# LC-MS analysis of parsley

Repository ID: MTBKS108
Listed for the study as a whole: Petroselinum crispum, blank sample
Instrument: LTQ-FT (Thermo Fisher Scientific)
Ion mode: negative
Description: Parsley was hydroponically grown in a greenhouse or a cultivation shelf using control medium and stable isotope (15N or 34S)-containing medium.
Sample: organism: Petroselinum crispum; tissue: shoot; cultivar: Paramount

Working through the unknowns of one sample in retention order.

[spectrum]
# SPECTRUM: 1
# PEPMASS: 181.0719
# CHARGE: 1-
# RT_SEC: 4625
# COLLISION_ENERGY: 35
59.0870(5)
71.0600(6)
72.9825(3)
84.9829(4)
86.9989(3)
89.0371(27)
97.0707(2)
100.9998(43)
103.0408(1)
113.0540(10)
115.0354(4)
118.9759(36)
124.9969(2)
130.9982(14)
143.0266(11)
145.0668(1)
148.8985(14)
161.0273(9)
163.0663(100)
Best ion formula, uncertain: C6H13O6-. Much of the strong signal is not assigned to this ion. The spectrum may be mixed.

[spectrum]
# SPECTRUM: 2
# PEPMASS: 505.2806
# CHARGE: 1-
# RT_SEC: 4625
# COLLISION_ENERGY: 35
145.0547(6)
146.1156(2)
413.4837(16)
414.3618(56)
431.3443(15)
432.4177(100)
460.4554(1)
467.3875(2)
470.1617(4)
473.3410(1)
Best ion formula, uncertain: C28H41O8-. This scan alone may not settle the call. Much of the strong signal is not assigned to this ion.

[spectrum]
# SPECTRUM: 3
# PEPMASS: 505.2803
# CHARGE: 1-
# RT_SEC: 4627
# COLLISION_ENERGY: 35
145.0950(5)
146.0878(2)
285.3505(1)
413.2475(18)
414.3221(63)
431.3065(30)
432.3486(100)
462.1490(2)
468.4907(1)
Best ion formula, uncertain: C28H41O8-. This scan alone may not settle the call. Much of the strong signal is not assigned to this ion.

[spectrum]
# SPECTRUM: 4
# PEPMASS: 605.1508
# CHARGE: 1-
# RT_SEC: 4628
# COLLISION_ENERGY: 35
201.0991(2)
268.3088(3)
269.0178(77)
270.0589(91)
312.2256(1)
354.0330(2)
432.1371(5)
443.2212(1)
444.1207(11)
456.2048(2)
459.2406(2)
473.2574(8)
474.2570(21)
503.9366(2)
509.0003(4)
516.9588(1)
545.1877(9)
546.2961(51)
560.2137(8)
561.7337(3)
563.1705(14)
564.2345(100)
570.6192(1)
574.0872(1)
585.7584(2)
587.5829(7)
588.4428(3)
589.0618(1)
Best ion formula, uncertain: C28H29O15-. Much of the strong signal is not assigned to this ion.

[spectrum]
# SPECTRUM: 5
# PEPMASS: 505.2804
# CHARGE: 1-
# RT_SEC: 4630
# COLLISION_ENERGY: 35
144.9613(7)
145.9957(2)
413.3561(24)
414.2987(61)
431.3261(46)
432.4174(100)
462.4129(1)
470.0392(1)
Best ion formula, uncertain: C28H41O8-. This scan alone may not settle the call. Much of the strong signal is not assigned to this ion.

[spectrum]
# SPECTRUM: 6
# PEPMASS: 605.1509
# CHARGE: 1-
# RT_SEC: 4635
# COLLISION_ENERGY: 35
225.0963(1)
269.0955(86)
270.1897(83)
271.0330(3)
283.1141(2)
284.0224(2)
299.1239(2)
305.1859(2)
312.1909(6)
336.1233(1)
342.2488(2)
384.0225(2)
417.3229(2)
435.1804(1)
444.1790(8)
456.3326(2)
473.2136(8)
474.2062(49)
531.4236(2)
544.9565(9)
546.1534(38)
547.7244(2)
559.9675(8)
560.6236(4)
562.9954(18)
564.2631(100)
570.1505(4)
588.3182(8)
Best ion formula, uncertain: C28H29O15-. This scan alone may not settle the call. Much of the strong signal is not assigned to this ion.

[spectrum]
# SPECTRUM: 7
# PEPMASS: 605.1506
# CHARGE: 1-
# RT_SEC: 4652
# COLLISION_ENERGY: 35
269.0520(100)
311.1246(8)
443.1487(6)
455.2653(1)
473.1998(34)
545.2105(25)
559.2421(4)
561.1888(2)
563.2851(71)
Ion formula C28H29O15-; adduct and structure open. This scan alone may not settle the call. Much of the strong signal is not assigned to this ion.

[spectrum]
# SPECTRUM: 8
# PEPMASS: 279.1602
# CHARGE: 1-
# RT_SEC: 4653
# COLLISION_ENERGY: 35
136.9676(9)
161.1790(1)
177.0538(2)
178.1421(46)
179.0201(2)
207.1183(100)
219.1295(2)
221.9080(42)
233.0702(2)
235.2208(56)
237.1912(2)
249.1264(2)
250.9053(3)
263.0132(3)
Ion formula C16H23O4-; adduct and structure open. Much of the strong signal is not assigned to this ion.

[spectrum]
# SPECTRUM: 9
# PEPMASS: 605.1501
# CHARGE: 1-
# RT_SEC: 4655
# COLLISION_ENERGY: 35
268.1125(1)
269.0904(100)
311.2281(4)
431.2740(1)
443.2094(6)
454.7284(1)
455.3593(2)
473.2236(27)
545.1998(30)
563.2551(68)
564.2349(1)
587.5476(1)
Ion formula C28H29O15-; adduct and structure open. This scan alone may not settle the call. Much of the strong signal is not assigned to this ion.

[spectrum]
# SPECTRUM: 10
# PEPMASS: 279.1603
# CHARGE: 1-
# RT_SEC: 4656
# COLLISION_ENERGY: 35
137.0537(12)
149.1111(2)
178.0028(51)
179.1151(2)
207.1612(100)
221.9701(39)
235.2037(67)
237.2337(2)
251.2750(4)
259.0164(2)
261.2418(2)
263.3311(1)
Best ion formula, uncertain: C16H23O4-. Much of the strong signal is not assigned to this ion.

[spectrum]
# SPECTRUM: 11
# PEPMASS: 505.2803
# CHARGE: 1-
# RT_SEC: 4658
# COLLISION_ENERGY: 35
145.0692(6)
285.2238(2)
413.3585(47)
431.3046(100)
Best ion formula, uncertain: C28H41O8-. This scan alone may not settle the call. Much of the strong signal is not assigned to this ion.

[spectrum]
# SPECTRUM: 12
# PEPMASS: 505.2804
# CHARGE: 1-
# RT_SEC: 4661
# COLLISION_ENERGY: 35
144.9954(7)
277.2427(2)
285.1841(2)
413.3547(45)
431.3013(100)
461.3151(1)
Best ion formula, uncertain: C28H41O8-. This scan alone may not settle the call. Much of the strong signal is not assigned to this ion.

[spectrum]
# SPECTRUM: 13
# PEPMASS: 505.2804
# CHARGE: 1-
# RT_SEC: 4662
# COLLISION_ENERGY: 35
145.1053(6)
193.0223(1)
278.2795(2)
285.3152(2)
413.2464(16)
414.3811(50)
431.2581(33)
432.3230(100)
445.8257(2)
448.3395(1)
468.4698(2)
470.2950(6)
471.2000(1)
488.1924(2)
Best ion formula, uncertain: C28H41O8-. This scan alone may not settle the call. Much of the strong signal is not assigned to this ion.

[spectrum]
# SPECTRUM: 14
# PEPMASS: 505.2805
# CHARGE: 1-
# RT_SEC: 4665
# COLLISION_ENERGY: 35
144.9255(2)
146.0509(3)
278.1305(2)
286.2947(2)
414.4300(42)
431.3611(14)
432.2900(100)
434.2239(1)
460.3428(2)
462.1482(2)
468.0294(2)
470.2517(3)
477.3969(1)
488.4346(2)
Best ion formula, uncertain: C28H41O8-. (p = 0.53).
Structure candidates for C26H38O6 [M+CH3COO]-, most likely first: Hydrocortisone valerate, CCCCC(=O)OC1(C(=O)CO)CCC2C3CCC4=CC(=O)CCC4(C)C3C(O)CC21C, p=30% | other, p=70%
Annotated peaks: 432.2900: C26H40O5-•

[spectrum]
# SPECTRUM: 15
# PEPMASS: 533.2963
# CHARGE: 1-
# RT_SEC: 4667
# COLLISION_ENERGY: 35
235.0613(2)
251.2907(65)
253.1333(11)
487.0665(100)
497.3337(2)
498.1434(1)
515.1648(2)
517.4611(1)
Best ion formula, uncertain: C26H45O11-. Another ion of the same compound would help confirm this. Much of the strong signal is not assigned to this ion.

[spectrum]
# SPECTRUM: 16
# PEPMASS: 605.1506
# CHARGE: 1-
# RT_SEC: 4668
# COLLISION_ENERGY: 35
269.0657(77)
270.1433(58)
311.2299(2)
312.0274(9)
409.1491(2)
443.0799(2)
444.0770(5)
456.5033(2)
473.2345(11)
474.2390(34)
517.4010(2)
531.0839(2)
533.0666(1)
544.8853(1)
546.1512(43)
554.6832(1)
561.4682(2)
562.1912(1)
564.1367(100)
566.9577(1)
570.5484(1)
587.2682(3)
Best ion formula, uncertain: C28H29O15-. This scan alone may not settle the call. Much of the strong signal is not assigned to this ion.

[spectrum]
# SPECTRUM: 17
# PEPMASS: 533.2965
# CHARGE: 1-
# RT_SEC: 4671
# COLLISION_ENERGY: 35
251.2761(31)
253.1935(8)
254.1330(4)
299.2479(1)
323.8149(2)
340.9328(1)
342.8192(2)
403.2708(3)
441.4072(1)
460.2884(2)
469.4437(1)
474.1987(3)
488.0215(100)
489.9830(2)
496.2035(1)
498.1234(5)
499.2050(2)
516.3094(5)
Ion formula C26H45O11-; adduct and structure open. Another ion of the same compound would help confirm this. Much of the strong signal is not assigned to this ion.

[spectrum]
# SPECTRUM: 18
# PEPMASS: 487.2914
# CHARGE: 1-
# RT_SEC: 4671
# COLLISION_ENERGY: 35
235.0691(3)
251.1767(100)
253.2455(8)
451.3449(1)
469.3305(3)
Ion formula C25H43O9-; adduct and structure open. This scan alone may not settle the call. Much of the strong signal is not assigned to this ion.

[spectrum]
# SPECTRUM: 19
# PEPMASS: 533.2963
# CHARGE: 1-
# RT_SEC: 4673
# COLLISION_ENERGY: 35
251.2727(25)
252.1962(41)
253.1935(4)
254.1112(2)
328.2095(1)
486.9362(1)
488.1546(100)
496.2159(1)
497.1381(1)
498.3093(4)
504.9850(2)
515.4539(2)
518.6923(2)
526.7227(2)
Ion formula C26H45O11-; adduct and structure open. Another ion of the same compound would help confirm this. Much of the strong signal is not assigned to this ion.
